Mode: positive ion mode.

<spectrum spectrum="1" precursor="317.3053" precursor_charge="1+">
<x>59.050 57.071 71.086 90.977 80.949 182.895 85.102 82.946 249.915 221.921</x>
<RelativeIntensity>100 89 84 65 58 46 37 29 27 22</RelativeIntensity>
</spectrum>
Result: The ion is C19H41O3+. This scan alone may not settle the call. Some main peaks are unassigned, so the spectrum may be mixed. Elutes at 7.1 min.

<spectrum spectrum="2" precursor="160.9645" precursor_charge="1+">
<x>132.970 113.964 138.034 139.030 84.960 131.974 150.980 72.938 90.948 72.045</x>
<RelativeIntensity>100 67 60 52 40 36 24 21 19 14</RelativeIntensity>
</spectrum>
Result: Reads as iron adduct ion (FeC2H5N2O3+). Confidence 0.97. Elutes at 3.2 min.

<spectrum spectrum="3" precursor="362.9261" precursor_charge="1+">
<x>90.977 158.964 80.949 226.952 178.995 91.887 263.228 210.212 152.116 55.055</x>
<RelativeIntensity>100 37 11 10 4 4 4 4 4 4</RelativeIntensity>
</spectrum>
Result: Likely inorganic or metal-containing ion. Confidence 0.80. Elutes at 3.7 min.

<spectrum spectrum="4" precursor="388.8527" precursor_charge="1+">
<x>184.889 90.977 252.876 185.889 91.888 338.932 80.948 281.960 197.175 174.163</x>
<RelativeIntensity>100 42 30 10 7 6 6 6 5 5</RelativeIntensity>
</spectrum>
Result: Likely inorganic or metal-containing ion. Confidence 0.80. Elutes at 6.7 min.

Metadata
Instrument: Q Exactive
Study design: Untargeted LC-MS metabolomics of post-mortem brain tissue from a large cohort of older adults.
Run type: blank
Project: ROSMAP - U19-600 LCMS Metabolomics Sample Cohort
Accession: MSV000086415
